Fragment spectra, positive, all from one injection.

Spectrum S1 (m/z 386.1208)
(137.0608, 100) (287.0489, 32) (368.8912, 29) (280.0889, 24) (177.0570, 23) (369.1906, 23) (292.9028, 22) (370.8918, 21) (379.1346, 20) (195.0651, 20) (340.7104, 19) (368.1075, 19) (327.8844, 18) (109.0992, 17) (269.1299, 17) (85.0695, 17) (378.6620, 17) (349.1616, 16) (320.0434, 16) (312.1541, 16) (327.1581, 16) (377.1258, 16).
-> Candidate ion formulas, none certain: C16H24N3O4S2+, score 0.12. Precursor loses H2O to 368.1075. It comes off at 5.3 min.

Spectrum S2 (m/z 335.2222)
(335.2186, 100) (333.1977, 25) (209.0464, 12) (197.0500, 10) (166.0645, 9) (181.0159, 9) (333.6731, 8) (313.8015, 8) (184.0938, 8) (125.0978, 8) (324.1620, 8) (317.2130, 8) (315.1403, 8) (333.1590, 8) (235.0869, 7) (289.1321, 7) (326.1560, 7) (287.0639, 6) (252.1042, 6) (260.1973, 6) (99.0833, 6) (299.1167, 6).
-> Precursor loses H2O to 317.2130. Small ions: 125.0978 C8H13O+. It comes off at 5.3 min.

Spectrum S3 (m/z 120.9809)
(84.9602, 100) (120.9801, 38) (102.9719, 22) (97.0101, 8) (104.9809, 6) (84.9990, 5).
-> Likely inorganic or metal-containing ion. A better scan would help confirm this. Confidence 0.74. It comes off at 5.5 min.

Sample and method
Mass spectrometer: maXis
Study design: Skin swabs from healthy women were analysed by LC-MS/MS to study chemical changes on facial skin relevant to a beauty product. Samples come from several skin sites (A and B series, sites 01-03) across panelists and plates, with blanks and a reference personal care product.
Method: C18 reverse phase, ESI positive, maXis
Run type: blank
Project: Shiseido skin samples
